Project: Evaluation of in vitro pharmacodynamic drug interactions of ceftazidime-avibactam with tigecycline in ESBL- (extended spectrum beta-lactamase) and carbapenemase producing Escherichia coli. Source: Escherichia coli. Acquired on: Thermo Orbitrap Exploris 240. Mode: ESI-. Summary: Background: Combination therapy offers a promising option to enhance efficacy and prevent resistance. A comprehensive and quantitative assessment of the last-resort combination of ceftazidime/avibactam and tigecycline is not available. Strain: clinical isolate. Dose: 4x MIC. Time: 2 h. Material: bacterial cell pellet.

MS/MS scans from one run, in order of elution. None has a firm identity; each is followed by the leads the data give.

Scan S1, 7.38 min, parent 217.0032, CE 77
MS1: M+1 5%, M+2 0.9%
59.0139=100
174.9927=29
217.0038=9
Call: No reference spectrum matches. Formula candidates: C4H11O6P2- 0.76; C5H5N4O4S- 0.19. Top candidate: [M-H]- of C4H12O6P2. Assuming C4H11O6P2-: assigned ions: 174.9927 C2H9O5P2-, 59.0139 C2H3O2-. Precursor loses C2H2O to 174.9927.

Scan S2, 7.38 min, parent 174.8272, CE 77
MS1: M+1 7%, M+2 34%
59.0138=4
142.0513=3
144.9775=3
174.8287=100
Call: Reads as inorganic or metal-containing ion. A better scan would help confirm this.

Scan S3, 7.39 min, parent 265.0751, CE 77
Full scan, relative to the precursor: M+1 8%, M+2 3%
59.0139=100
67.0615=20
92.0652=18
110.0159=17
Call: Ion formula probably C10H17O6S-.
Peak assignments: 59.0139: C2H3O2-

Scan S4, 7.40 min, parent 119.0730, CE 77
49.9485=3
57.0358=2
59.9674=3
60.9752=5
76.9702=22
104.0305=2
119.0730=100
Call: Reads as inorganic or metal-containing ion.

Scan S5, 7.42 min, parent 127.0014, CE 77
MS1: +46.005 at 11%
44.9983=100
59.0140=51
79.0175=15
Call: Likely salt cluster ion: C3H4O4Na-.

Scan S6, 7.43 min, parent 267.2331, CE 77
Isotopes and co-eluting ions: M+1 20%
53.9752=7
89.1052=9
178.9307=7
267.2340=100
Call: Ion formula probably C17H31O2-.

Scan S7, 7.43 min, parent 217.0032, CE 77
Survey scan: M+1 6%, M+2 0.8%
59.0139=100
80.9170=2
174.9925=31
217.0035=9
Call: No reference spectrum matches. Formula candidates: C4H11O6P2- 0.65; C5H5N4O4S- 0.23. Top candidate: [M-H]- of C4H12O6P2. Assuming C4H11O6P2-: assigned ions: 174.9925 C2H9O5P2-, 59.0139 C2H3O2-. Precursor loses C2H2O to 174.9925.

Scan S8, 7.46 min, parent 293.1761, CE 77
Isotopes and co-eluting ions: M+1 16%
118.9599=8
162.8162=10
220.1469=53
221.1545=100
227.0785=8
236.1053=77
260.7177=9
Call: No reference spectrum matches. Formula candidates: C17H25O4- 0.87.

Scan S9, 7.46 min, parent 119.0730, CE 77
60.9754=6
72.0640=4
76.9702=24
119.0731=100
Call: Reads as inorganic or metal-containing ion. A better scan would help confirm this.

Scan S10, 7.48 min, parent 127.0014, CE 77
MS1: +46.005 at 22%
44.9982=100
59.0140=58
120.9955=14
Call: Likely salt cluster ion: C3H4O4Na-. A better scan would help confirm this.

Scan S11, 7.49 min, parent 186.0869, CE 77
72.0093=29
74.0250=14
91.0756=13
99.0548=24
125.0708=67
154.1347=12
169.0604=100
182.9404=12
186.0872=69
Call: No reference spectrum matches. Formula: undetermined. Precursor loses NH3 to 169.0604.

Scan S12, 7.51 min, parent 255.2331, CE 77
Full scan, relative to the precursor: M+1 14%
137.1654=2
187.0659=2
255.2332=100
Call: Composition C16H31O2-; not identified further. A better scan would help confirm this.

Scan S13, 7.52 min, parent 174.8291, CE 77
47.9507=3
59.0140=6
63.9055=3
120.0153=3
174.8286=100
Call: Reads as inorganic or metal-containing ion. A better scan would help confirm this.

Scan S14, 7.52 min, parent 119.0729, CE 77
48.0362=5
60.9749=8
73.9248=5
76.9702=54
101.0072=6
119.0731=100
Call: Reads as inorganic or metal-containing ion. A better scan would help confirm this. The spectrum may be mixed.

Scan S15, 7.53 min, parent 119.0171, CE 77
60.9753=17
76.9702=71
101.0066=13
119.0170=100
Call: Ion formula probably C4H7O2S-. Likely class: Sulfonyls. The spectrum may be mixed.
Peak assignments: 60.9753: CHOS- (loss of C3H6O) | 76.9702: CHO2S- (loss of C3H6) | 101.0066: C4H5OS- (loss of H2O) | 119.0170: C4H7O2S- precursor
